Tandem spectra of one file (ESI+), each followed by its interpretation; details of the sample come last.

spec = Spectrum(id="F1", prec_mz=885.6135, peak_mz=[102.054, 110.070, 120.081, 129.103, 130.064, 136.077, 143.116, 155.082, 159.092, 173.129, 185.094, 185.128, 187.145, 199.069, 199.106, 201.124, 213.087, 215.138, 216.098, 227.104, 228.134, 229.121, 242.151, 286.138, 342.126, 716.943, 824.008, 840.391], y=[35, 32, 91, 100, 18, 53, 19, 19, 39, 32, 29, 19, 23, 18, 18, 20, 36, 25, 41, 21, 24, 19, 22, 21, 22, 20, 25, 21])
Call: Low-mass fragments fit 102.054 C4H8NO2+. Observed at 414 s.

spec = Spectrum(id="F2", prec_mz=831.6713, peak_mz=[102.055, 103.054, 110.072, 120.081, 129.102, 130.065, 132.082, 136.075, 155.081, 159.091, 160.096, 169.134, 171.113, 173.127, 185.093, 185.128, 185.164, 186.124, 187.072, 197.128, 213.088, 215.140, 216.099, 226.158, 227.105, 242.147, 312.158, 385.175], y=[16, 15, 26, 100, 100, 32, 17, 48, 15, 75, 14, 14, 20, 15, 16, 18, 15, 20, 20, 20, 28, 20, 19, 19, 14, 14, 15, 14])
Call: Low-mass fragments fit 130.065 C9H8N+, 103.054 C8H7+, 102.055 C4H8NO2+. Often a marker: 130.065 (indole methylene); isomers are possible. Observed at 418 s.

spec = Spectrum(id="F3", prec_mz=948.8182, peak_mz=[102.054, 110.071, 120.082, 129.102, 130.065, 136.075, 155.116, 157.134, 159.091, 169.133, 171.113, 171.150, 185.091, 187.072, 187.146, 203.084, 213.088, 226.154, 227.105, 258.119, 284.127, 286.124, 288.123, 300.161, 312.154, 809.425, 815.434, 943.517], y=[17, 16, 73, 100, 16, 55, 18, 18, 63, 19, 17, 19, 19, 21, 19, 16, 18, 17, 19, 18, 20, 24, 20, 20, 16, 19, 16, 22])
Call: Low-mass fragments fit 171.150 C9H19N2O+, 157.134 C8H17N2O+, 130.065 C9H8N+, 102.054 C4H8NO2+. Often a marker: 130.065 (indole methylene); isomers are possible. Observed at 418 s.

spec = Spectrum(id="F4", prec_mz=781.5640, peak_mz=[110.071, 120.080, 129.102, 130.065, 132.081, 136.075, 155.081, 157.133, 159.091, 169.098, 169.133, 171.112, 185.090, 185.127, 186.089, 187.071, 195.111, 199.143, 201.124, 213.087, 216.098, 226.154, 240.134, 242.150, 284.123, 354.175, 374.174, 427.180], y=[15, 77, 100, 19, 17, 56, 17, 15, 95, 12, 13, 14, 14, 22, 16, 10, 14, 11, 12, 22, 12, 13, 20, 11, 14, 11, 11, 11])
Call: Low-mass fragments fit 132.081 C9H10N+, 130.065 C9H8N+. Often a marker: 130.065 (indole methylene); isomers are possible. Observed at 419 s.

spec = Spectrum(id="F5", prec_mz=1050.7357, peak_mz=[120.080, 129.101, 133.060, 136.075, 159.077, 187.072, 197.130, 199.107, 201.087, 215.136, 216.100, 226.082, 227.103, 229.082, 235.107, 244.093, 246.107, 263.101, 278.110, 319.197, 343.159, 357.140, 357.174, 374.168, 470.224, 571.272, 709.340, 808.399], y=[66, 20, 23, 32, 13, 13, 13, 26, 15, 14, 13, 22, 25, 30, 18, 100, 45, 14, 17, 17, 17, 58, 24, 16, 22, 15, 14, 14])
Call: Unassigned. Observed at 420 s.

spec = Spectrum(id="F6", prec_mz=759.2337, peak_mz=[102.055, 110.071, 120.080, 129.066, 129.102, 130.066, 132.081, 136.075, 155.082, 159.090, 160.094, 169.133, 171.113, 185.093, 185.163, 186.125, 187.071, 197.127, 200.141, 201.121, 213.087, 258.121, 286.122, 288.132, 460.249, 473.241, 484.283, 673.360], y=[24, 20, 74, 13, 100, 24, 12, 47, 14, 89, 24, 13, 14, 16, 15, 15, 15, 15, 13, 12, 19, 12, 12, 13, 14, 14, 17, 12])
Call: Low-mass fragments fit 132.081 C9H10N+, 130.066 C9H8N+, 102.055 C4H8NO2+. Often a marker: 130.066 (indole methylene); isomers are possible. Observed at 420 s.

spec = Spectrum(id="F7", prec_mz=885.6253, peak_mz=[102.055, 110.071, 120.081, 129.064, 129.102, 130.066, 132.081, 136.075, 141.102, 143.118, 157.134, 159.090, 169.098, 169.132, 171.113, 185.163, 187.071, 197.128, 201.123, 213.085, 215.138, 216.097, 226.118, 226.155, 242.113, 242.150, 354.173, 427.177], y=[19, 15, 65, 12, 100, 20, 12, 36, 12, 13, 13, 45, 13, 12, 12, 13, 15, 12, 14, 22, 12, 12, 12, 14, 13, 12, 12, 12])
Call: Low-mass fragments fit 157.134 C8H17N2O+, 141.102 C7H13N2O+, 132.081 C9H10N+, 102.055 C4H8NO2+. Observed at 422 s.

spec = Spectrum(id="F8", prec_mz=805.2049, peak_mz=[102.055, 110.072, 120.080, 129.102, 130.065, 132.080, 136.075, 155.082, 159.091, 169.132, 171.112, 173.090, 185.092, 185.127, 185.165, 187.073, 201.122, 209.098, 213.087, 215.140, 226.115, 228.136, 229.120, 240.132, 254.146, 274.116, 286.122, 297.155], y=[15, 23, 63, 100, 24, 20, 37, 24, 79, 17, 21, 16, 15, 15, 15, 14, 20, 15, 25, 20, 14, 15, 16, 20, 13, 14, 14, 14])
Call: Low-mass fragments fit 132.080 C9H10N+, 130.065 C9H8N+, 102.055 C4H8NO2+. Often a marker: 130.065 (indole methylene); isomers are possible. Observed at 423 s.

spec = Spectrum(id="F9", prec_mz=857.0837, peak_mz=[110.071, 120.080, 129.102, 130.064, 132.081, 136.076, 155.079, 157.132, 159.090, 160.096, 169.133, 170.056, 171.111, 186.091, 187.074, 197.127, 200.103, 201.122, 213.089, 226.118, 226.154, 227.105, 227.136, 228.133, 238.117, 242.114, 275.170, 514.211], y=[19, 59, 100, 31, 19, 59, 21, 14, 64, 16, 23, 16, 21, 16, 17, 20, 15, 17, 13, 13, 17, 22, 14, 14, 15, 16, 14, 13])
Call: Low-mass fragments fit 132.081 C9H10N+. Observed at 423 s.

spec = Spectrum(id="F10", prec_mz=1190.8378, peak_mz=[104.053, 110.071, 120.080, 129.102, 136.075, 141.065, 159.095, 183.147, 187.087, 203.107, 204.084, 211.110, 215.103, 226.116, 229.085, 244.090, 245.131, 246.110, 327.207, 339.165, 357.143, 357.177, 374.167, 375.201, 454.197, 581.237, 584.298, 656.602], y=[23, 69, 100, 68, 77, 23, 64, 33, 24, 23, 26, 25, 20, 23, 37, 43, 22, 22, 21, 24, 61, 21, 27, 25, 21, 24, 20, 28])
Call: Unknown. Observed at 425 s.

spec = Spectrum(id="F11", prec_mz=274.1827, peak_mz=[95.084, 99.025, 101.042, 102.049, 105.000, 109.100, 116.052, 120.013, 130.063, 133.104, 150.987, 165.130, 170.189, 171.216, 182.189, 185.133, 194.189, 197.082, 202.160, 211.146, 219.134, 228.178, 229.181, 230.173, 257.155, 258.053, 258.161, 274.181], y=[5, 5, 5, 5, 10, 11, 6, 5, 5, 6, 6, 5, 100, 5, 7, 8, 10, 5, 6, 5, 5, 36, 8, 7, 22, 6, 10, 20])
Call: Likely formula C14H27NO2S ([M+H]+, ion C14H28NO2S+). Class: Carboxylic acids and derivatives. Estimated probability 0.77. Observed at 427 s.
Peak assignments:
- 274.181 C14H28NO2S+ (precursor)
- 257.155 C14H25O2S+
- 228.178 C13H26NS+
- 202.160 C14H20N+
- 194.189 C13H24N+
- 182.189 C12H24N+
- 170.189 C11H24N+
- 133.104 C7H17S+
- 116.052 C5H10NS+
- 109.100 C8H13+
- 105.000 C3H5O2S+
- 101.042 C5H9S+
- 99.025 C5H7S+
- 95.084 C7H11+
Candidates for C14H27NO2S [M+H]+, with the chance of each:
- 2-decyl-1,3-thiazolidine-4-carboxylic acid, CCCCCCCCCCC1NC(C(=O)O)CS1 0.14
- 2-(3-cyclooctylpropylamino)-3-sulfanylpropanoic acid, O=C(O)C(CS)NCCCC1CCCCCCC1 0.07
- none of these 0.79

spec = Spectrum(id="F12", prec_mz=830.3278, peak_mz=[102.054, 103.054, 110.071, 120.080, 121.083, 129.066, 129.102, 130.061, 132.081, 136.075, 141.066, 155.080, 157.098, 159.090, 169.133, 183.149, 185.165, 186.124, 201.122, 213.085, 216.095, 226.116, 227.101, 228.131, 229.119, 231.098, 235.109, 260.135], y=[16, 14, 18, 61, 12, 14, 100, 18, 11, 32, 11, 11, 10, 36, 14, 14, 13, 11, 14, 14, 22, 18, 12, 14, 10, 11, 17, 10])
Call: Low-mass fragments fit 132.081 C9H10N+, 103.054 C8H7+, 102.054 C4H8NO2+. Observed at 428 s.

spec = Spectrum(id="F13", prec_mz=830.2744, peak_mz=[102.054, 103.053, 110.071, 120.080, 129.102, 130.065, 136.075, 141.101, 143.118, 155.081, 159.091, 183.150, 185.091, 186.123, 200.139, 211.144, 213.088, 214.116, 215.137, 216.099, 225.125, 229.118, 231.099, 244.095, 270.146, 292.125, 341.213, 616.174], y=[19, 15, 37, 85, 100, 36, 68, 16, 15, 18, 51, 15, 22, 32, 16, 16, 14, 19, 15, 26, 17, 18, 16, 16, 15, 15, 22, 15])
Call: Low-mass fragments fit 143.118 C7H15N2O+, 130.065 C9H8N+, 102.054 C4H8NO2+. Often a marker: 130.065 (indole methylene); isomers are possible. Observed at 432 s.

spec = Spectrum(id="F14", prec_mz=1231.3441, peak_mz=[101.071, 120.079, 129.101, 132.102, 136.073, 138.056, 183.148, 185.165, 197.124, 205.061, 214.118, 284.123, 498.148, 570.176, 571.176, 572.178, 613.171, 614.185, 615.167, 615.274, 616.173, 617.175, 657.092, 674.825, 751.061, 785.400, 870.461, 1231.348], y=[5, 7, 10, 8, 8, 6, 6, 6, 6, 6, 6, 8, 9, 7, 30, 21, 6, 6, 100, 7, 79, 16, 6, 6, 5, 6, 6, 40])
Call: The ion at 616.173 would be the monomer if this is a proton-bound dimer. Low-mass fragments fit 138.056 C7H8NO2+, 101.071 C4H9N2O+. Observed at 437 s.

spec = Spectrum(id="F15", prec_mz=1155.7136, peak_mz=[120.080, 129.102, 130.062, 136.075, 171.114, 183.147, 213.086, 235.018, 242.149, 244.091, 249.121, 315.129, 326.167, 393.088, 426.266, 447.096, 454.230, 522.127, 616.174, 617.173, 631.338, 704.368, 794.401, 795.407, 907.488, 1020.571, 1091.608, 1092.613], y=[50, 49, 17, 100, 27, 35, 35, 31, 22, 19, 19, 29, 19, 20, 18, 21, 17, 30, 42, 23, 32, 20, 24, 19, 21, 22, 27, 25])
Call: Unknown. Observed at 439 s.

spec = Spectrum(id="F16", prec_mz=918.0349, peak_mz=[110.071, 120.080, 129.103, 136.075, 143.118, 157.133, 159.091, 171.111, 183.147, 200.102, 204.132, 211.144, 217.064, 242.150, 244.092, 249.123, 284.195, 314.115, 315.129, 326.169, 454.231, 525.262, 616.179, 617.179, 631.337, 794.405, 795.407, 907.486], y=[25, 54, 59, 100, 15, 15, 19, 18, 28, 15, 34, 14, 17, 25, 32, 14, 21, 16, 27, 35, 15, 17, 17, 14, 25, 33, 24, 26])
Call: No annotation. Observed at 440 s.

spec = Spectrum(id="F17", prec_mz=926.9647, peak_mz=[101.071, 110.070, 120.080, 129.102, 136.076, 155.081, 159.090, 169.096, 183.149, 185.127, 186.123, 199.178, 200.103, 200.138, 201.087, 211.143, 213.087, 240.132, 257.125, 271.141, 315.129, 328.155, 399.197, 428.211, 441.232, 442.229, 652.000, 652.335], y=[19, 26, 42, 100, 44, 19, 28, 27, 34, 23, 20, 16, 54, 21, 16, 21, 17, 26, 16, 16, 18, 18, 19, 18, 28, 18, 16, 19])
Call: Low-mass fragments fit 101.071 C4H9N2O+. Observed at 444 s.

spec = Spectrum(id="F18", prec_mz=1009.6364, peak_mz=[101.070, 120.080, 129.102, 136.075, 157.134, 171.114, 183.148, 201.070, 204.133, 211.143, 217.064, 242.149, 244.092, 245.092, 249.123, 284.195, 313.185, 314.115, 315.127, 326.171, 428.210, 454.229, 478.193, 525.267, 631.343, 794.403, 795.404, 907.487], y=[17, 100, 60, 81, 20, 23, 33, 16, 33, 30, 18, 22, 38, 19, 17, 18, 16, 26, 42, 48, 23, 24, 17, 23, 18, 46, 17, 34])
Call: Low-mass fragments fit 101.070 C4H9N2O+. Observed at 445 s.

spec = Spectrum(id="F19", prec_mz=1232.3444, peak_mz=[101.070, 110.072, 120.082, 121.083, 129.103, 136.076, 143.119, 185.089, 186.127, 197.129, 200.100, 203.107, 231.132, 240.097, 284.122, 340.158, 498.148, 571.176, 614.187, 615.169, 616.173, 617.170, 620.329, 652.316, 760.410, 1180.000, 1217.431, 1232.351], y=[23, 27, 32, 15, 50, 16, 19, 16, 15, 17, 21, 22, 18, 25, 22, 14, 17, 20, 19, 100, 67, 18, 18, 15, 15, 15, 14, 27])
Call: Low-mass fragments fit 101.070 C4H9N2O+. Observed at 446 s.

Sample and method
Organism: Homo sapiens
Instrument: maXis
Method: aqueous extract, maXis
Material: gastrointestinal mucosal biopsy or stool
Study: Human dataset
